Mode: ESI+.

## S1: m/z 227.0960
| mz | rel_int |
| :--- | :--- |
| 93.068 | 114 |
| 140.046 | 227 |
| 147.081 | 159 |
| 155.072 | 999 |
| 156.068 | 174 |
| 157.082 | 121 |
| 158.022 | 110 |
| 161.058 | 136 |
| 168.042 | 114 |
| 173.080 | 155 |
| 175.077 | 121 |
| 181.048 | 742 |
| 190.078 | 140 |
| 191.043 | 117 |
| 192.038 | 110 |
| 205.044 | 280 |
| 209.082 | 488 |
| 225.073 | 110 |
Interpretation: No annotation. tR 3.3 min.

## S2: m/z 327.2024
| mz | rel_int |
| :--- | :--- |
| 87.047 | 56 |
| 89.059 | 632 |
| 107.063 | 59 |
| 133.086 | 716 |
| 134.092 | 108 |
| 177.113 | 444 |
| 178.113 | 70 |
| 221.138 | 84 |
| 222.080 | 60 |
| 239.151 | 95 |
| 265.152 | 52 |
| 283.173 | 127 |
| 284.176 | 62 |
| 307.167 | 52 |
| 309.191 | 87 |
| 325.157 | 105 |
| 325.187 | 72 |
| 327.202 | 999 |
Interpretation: Best ion formula, uncertain: C14H31O8+. May be an in-source fragment. (p = 0.55). tR 3.5 min.
Peak assignments: 89.059: C4H9O2+ | 133.086: C6H13O3+ | 221.138: C10H21O5+ | 309.191: C14H29O7+ | 327.202: C14H31O8+ (precursor)

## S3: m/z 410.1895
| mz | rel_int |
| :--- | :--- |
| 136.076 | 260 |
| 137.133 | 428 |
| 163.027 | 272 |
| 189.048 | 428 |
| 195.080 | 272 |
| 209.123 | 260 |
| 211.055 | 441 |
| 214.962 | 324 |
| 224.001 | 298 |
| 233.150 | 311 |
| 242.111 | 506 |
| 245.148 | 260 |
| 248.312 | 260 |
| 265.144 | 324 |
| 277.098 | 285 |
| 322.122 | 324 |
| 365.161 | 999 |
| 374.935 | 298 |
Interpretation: By mass alone: 137.133 C10H17+, 136.076 C8H10NO+. tR 3.6 min.
